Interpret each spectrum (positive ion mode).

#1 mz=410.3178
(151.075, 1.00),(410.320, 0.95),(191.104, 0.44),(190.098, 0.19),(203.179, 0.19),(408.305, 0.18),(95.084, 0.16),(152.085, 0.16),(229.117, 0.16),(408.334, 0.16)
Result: No annotation. Elutes at 7.7 min.

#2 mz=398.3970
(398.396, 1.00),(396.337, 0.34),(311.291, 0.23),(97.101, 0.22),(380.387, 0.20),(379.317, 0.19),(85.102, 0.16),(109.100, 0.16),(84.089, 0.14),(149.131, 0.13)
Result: Mass differences fit H2O to 380.387. Fragments with one fitting formula: 97.101 C7H13+. Elutes at 8.0 min.

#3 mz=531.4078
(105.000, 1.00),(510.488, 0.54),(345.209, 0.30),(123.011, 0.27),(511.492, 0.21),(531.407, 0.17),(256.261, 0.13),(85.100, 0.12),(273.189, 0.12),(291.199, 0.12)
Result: Likely CCCCCCCCCCCCOC(=O)CCSCCC(=O)OCCCCCCC(O)CCCCC or a close isomer (C30H58O5S, [M+H]+). Class: Carboxylic acids and derivatives. Estimated probability 0.86. Elutes at 8.1 min.
Assigned peaks: m/z 531.407 C30H59O5S+ (precursor) | m/z 345.209 C18H33O4S+ | m/z 291.199 C15H31O3S+ | m/z 123.011 C3H7O3S+ | m/z 105.000 C3H5O2S+ | m/z 85.100 C6H13+

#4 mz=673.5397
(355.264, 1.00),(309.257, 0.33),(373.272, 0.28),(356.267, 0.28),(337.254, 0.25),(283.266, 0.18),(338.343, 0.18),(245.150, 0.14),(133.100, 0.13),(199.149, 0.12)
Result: The ion is C42H73O6+. A better scan would help confirm this. Elutes at 7.4 min.

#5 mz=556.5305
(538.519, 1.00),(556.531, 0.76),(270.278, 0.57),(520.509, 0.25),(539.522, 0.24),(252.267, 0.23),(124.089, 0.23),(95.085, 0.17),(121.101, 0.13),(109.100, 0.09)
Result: C34H70NO4+; most likely C34H69NO4 as [M+H]+. No structure assigned. Class: Sphingolipids. Estimated probability 0.88. Elutes at 8.1 min.
Assigned peaks: m/z 538.519 C34H68NO3+ | m/z 520.509 C34H66NO2+ | m/z 270.278 C17H36NO+ | m/z 121.101 C9H13+ | m/z 95.085 C7H11+

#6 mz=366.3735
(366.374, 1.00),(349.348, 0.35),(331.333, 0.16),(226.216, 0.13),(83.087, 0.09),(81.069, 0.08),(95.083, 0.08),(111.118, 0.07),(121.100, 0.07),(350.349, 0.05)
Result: Best ion formula, uncertain: C24H48NO+. Elutes at 8.1 min.

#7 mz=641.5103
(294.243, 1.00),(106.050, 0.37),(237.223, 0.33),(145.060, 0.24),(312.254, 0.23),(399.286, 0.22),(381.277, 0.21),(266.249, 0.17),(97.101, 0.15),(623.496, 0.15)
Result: C36H69N2O7+; most likely C36H68N2O7 as [M+H]+. No structure assigned. Class: Carboxylic acids and derivatives. Estimated probability 0.96. Elutes at 7.7 min.
Assigned peaks: m/z 294.243 C18H32NO2+ | m/z 145.060 C5H9N2O3+ | m/z 106.050 C3H8NO3+ | m/z 97.101 C7H13+
Candidates for C36H68N2O7 [M+H]+, with the chance of each: Topostin D (D640), CCCCCCCCCCCCCC(CC(=O)NCC(=O)NC(CO)C(=O)O)OC(=O)CCCCCCCCCCCC(C)C, p=14% | CC(C)CCCCCCCCCCCC(=O)OC(CCCCCCCCCCC(C)C)CC(=O)NCC(=O)NC(CO)C(=O)O, p=14% | NAGlySer 15:0/16:0, CCCCCCCCCCCCCCC(=O)OC(CCCCCCCC)CCCCCCC(=O)NCC(=O)NC(CO)C(=O)O, p=4% | none of these, p=68%

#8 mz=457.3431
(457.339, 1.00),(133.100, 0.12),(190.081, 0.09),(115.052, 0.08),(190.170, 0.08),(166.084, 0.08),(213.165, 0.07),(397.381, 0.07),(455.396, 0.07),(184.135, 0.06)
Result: Fragments with one fitting formula: 133.100 C10H13+. Elutes at 7.7 min.

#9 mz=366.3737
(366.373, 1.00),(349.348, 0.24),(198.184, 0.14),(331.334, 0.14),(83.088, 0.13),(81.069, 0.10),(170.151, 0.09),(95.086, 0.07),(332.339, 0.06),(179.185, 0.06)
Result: Best ion formula, uncertain: C24H48NO+. Elutes at 8.1 min.

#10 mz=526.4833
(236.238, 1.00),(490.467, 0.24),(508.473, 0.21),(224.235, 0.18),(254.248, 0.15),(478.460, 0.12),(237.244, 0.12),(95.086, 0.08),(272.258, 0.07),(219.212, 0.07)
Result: The ion is C32H64NO4+. Elutes at 7.8 min.

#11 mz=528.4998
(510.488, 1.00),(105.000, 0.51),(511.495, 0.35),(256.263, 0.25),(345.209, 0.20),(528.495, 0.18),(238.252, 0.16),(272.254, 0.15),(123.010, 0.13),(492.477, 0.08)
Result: Tentatively the lipid Cer 32:0;O3 (C32H65NO4, [M+H]+). Estimated probability 0.51. Elutes at 8.1 min.
Assigned peaks: m/z 528.495 C32H66NO4+ (precursor) | m/z 510.488 C32H64NO3+ | m/z 492.477 C32H62NO2+ | m/z 256.263 C16H34NO+ | m/z 238.252 C16H32N+

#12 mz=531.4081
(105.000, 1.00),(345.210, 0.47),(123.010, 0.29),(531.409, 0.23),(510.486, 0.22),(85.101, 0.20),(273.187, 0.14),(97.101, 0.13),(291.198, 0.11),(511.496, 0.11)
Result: Likely CCCCCCCCCCCCOC(=O)CCSCCC(=O)OCCCCCCC(O)CCCCC or a close isomer (C30H58O5S, [M+H]+). Class: Carboxylic acids and derivatives. Estimated probability 0.84. Elutes at 8.0 min.
Assigned peaks: m/z 531.409 C30H59O5S+ (precursor) | m/z 345.210 C18H33O4S+ | m/z 291.198 C15H31O3S+ | m/z 105.000 C3H5O2S+ | m/z 97.101 C7H13+ | m/z 85.101 C6H13+

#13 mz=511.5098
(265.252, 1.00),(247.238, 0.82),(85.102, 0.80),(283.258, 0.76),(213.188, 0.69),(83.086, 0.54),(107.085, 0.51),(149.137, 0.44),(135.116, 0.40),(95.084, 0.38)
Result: Fragments with one fitting formula: 107.085 C8H11+. Elutes at 7.4 min.

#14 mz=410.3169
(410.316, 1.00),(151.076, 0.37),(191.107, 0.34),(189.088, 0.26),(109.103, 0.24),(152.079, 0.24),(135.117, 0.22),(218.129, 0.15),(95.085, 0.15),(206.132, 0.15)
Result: Fragments with one fitting formula: 135.117 C10H15+, 95.085 C7H11+. Elutes at 7.7 min.

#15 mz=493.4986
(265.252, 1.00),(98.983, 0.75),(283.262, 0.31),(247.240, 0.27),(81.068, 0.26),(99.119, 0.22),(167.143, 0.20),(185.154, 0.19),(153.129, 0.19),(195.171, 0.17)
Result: Fragments with one fitting formula: 167.143 C11H19O+. Elutes at 7.5 min.

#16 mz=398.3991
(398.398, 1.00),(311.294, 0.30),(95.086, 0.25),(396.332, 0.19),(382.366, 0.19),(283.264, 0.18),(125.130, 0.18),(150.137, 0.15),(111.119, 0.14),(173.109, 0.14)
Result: Best ion formula, uncertain: C25H52NO2+. Elutes at 8.0 min.

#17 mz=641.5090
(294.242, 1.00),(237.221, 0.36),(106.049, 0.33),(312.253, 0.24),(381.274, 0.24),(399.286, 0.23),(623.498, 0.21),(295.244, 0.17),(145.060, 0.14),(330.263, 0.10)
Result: C36H69N2O7+; most likely C36H68N2O7 as [M+H]+. No structure assigned. Class: Carboxylic acids and derivatives. Estimated probability 0.99. Elutes at 7.8 min.
Assigned peaks: m/z 623.498 C36H67N2O6+ | m/z 381.274 C21H37N2O4+ | m/z 330.263 C18H36NO4+ | m/z 312.253 C18H34NO3+ | m/z 294.242 C18H32NO2+ | m/z 237.221 C16H29O+ | m/z 145.060 C5H9N2O3+ | m/z 106.049 C3H8NO3+
Candidates for C36H68N2O7 [M+H]+, with the chance of each: Topostin D (D640), CCCCCCCCCCCCCC(CC(=O)NCC(=O)NC(CO)C(=O)O)OC(=O)CCCCCCCCCCCC(C)C, p=14% | CC(C)CCCCCCCCCCCC(=O)OC(CCCCCCCCCCC(C)C)CC(=O)NCC(=O)NC(CO)C(=O)O, p=14% | NAGlySer 15:0/16:0, CCCCCCCCCCCCCCC(=O)OC(CCCCCCCC)CCCCCCC(=O)NCC(=O)NC(CO)C(=O)O, p=4% | none of these, p=68%

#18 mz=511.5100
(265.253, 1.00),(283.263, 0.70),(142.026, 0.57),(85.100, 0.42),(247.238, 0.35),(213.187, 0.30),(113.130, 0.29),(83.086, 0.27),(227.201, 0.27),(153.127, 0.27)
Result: Fragments with one fitting formula: 153.127 C10H17O+, 85.100 C6H13+, 83.086 C6H11+. Elutes at 7.5 min.

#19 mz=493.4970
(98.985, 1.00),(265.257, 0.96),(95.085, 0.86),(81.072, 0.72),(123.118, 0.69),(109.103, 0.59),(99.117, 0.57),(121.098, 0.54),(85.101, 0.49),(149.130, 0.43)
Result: Fragments with one fitting formula: 121.098 C4H13N2O2+, 99.117 C7H15+, 85.101 C6H13+. Elutes at 7.5 min.

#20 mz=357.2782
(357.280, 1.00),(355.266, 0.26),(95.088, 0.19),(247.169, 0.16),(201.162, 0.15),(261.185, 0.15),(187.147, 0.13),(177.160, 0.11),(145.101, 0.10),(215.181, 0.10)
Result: Best ion formula, uncertain: C24H37O2+. Elutes at 7.9 min.

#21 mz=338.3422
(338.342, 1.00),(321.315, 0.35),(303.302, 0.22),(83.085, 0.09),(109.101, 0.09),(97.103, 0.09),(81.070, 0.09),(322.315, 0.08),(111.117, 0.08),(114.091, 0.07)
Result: Tentatively the lipid FA 22:1 amide (C22H43NO, [M+H]+). Estimated probability 0.65. Elutes at 7.4 min.
Assigned peaks: m/z 338.342 C22H44NO+ (precursor) | m/z 321.315 C22H41O+ | m/z 114.091 C6H12NO+ | m/z 111.117 C8H15+ | m/z 109.101 C8H13+ | m/z 83.085 C6H11+ | m/z 81.070 C6H9+

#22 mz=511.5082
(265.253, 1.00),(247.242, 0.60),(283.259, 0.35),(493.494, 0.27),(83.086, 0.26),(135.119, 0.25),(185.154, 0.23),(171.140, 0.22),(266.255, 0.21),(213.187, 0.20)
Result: Best ion formula, uncertain: C33H67O3+. Elutes at 7.5 min.

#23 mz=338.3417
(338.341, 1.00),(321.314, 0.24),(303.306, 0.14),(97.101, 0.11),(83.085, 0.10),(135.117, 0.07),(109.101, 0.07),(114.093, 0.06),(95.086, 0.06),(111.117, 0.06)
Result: Tentatively the lipid FA 22:1 amide (C22H43NO, [M+H]+). Estimated probability 0.50. Elutes at 7.4 min.
Assigned peaks: m/z 338.341 C22H44NO+ (precursor) | m/z 321.314 C22H41O+ | m/z 135.117 C10H15+ | m/z 111.117 C8H15+ | m/z 109.101 C8H13+ | m/z 97.101 C7H13+ | m/z 95.086 C7H11+ | m/z 83.085 C6H11+

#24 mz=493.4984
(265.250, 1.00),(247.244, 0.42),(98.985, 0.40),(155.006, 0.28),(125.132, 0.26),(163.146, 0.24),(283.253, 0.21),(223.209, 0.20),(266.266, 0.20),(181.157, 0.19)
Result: Fragments with one fitting formula: 125.132 C9H17+. Elutes at 7.5 min.

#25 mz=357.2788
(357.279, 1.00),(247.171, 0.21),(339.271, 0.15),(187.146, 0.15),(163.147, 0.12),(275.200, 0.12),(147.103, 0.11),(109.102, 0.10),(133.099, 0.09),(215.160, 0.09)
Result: Best ion formula, uncertain: C24H37O2+. Elutes at 8.1 min.

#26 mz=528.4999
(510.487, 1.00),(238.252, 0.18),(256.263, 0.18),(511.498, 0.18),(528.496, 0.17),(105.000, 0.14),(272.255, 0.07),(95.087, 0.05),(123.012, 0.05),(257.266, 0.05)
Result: Tentatively the lipid Cer 32:0;O3 (C32H65NO4, [M+H]+). A better scan would help confirm this. Estimated probability 0.65. Elutes at 8.1 min.
Assigned peaks: m/z 528.496 C32H66NO4+ (precursor) | m/z 510.487 C32H64NO3+ | m/z 256.263 C16H34NO+ | m/z 238.252 C16H32N+

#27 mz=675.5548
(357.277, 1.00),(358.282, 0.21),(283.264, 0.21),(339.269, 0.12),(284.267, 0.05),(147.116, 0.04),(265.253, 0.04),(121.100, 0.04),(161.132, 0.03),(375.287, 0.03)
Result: C42H75O6+; most likely C42H74O6 as [M+H]+. No structure assigned. Class: Steroids and steroid derivatives. Estimated probability 0.89. Elutes at 7.7 min.
Assigned peaks: m/z 357.277 C24H37O2+ | m/z 283.264 C18H35O2+ | m/z 265.253 C18H33O+ | m/z 147.116 C11H15+
Candidates for C42H74O6 [M+H]+, with the chance of each: CCCCCCC(O)CCCCCCCCCCC(=O)OC1CCC2(C)C(CCC3C2CC(O)C2(C)C(C(C)CCC(=O)O)CCC32)C1 (in silico), p=8% | CCCCCCC(O)CCCCCCCCCCC(=O)OC1CCC2(C)C(C1)CC(O)C1C2CCC2(C)C(C(C)CCC(=O)O)CCC12 (in silico), p=6% | none of these, p=86%

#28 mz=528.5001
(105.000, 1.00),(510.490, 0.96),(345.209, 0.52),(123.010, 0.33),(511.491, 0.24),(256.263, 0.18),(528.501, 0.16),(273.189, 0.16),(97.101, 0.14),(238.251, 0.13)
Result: Best ion formula, uncertain: C32H66NO4+. Much of the strong signal is not assigned to this ion. Elutes at 8.1 min.

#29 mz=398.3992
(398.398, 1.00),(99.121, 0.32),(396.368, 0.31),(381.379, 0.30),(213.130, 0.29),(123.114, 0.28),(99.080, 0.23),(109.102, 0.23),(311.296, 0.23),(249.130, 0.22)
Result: Best ion formula, uncertain: C25H52NO2+. A better scan would help confirm this. Elutes at 8.0 min.

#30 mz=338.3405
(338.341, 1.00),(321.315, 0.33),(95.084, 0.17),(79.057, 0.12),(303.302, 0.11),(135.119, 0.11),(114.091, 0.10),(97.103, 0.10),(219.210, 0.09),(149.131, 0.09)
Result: Best ion formula, uncertain: C22H44NO+. Elutes at 7.4 min.

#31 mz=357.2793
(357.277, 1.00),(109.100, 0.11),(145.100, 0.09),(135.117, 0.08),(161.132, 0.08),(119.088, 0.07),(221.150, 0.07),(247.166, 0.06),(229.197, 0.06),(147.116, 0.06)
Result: Best ion formula, uncertain: C24H37O2+. Elutes at 8.1 min.

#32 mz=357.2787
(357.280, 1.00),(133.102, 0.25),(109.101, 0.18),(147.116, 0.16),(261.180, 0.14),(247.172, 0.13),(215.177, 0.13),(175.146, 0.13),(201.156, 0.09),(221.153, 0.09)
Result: The ion is C24H37O2+. Elutes at 8.1 min.

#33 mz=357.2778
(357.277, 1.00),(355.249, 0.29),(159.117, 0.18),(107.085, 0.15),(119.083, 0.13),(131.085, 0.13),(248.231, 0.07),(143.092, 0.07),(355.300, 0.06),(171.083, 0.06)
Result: Best ion formula, uncertain: C24H37O2+. A better scan would help confirm this. Elutes at 7.9 min.

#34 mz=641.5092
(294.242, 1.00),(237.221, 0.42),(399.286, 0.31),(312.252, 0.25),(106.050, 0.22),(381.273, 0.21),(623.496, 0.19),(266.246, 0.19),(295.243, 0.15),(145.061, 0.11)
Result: C36H69N2O7+; most likely C36H68N2O7 as [M+H]+. No structure assigned. Class: Carboxylic acids and derivatives. Estimated probability 0.99. Elutes at 7.7 min.
Assigned peaks: m/z 399.286 C21H39N2O5+ | m/z 381.273 C21H37N2O4+ | m/z 312.252 C18H34NO3+ | m/z 294.242 C18H32NO2+ | m/z 266.246 C17H32NO+ | m/z 237.221 C16H29O+ | m/z 145.061 C5H9N2O3+ | m/z 106.050 C3H8NO3+
Candidates for C36H68N2O7 [M+H]+, with the chance of each: Topostin D (D640), CCCCCCCCCCCCCC(CC(=O)NCC(=O)NC(CO)C(=O)O)OC(=O)CCCCCCCCCCCC(C)C, p=14% | CC(C)CCCCCCCCCCCC(=O)OC(CCCCCCCCCCC(C)C)CC(=O)NCC(=O)NC(CO)C(=O)O, p=14% | NAGlySer 15:0/16:0, CCCCCCCCCCCCCCC(=O)OC(CCCCCCCC)CCCCCCC(=O)NCC(=O)NC(CO)C(=O)O, p=4% | none of these, p=68%

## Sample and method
Organism or sample type: Homo sapiens
Acquired on: maXis
Run details: extract: 90% ethanol; material: feces (swab extract)
Project: AMG 500 09202016
